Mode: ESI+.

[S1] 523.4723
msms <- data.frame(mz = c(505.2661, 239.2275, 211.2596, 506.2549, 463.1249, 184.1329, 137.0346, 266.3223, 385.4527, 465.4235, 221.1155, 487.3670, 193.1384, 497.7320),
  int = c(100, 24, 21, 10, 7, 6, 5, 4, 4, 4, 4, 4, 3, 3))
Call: Composition C33H63O4+; not identified further. This scan alone may not settle the call. Elutes at 37.0 min.

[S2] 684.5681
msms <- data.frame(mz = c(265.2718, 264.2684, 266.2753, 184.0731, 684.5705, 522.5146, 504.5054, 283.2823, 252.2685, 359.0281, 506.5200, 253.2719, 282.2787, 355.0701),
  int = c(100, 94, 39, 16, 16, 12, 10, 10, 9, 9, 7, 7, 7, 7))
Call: Neutral losses: C6H10O5 to 522.5146, C6H12O6 to 504.5054. No confident formula. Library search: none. Elutes at 37.1 min.

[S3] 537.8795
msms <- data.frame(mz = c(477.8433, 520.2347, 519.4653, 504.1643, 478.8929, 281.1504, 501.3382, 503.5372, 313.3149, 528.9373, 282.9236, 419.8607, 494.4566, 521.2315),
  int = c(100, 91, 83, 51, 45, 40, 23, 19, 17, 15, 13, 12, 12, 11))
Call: Reads as inorganic or metal-containing ion. This scan alone may not settle the call. Elutes at 38.6 min.

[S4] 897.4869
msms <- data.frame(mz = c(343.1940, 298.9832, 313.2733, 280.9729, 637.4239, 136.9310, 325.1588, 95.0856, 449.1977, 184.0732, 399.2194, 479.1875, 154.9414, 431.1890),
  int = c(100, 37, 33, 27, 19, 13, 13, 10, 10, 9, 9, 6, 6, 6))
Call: By mass alone: 95.0856 C7H11+. No confident formula. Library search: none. Elutes at 39.9 min.

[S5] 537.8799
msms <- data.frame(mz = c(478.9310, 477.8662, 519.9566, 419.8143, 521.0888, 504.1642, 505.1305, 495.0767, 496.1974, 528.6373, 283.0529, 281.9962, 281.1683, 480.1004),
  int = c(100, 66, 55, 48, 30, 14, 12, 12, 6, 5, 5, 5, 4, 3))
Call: Reads as inorganic or metal-containing ion. This scan alone may not settle the call. Elutes at 40.5 min.

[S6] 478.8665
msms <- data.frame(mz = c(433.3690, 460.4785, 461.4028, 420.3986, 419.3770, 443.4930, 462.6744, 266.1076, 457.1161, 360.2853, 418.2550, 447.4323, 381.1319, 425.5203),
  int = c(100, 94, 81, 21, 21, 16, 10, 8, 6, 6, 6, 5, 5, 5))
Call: Reads as inorganic or metal-containing ion. This scan alone may not settle the call. Elutes at 40.6 min.

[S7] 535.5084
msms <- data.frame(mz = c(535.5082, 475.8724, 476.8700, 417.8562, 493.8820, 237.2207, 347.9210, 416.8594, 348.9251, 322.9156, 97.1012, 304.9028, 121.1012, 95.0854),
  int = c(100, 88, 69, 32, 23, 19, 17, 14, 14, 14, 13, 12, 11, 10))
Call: Reads as inorganic or metal-containing ion. Elutes at 42.2 min.

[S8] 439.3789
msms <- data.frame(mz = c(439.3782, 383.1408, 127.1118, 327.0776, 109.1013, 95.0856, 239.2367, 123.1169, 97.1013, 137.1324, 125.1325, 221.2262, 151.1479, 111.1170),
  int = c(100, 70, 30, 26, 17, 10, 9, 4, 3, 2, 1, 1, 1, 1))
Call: By mass alone: 127.1118 C8H15O+, 123.1169 C9H15+, 109.1013 C8H13+, 95.0856 C7H11+. No confident formula. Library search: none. Elutes at 43.1 min.

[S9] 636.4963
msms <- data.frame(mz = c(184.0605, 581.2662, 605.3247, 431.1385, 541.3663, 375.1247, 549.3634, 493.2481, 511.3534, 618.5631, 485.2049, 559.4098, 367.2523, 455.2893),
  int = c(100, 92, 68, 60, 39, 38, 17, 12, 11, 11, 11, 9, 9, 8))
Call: Best ion formula, uncertain: C34H71NO7P+. Some main peaks are unassigned, so the spectrum may be mixed. Elutes at 43.2 min.

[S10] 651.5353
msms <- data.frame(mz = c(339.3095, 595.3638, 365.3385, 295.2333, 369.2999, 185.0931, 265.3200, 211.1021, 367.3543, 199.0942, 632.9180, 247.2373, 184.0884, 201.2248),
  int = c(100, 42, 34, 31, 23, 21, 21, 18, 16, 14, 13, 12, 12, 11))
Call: Composition C43H71O4+; not identified further. This scan alone may not settle the call. Elutes at 44.0 min.

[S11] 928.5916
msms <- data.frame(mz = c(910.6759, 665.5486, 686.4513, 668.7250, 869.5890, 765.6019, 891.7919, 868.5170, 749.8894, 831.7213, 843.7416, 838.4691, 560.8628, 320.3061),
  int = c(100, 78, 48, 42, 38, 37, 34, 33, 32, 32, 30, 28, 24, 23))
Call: Best ion formula, uncertain: C49H87NO13P+. Elutes at 44.0 min.

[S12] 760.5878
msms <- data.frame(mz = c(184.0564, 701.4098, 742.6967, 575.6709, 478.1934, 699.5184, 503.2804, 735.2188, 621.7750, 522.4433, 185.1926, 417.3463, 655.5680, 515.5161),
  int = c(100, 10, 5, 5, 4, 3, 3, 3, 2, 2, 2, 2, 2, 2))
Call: Best ion formula, uncertain: C42H83NO8P+. This scan alone may not settle the call. Elutes at 45.7 min.

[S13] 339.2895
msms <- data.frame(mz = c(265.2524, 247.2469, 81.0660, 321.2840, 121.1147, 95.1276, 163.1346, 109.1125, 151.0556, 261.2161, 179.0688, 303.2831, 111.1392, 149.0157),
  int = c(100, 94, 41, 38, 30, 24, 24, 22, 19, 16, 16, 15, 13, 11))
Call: Likely formula C21H38O3 ([M+H]+, ion C21H39O3+). Elutes at 46.1 min.

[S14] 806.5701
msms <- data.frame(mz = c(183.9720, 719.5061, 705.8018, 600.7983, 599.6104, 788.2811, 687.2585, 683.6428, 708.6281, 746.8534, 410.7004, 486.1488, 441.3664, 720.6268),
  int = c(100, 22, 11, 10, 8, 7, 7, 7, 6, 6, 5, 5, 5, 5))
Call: Best ion formula, uncertain: C46H81NO8P+. This scan alone may not settle the call. Some main peaks are unassigned, so the spectrum may be mixed. Elutes at 47.2 min.

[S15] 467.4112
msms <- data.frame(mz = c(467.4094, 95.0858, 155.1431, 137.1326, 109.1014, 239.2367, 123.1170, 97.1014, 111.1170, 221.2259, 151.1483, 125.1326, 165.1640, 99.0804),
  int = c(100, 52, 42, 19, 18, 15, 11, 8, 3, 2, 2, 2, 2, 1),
  label = c("precursor", "C7H11+", "C10H19O+", "C10H17+", "C8H13+", "C16H31O+", "C9H15+", "C7H13+", "C8H15+", "C16H29+", NA, NA, NA, NA))
Call: Best ion formula, uncertain: C29H55O4+. Elutes at 49.5 min.

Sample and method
Organism or sample type: Homo sapiens
Instrument: LTQ Orbitrap Velos
Extract: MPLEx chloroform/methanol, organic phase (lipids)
Treatment: mock infection
Time: 36 h
Method: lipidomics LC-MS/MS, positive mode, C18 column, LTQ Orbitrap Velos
Material: cultured lung cells, lipid extract
Strain: Calu-3
Dataset: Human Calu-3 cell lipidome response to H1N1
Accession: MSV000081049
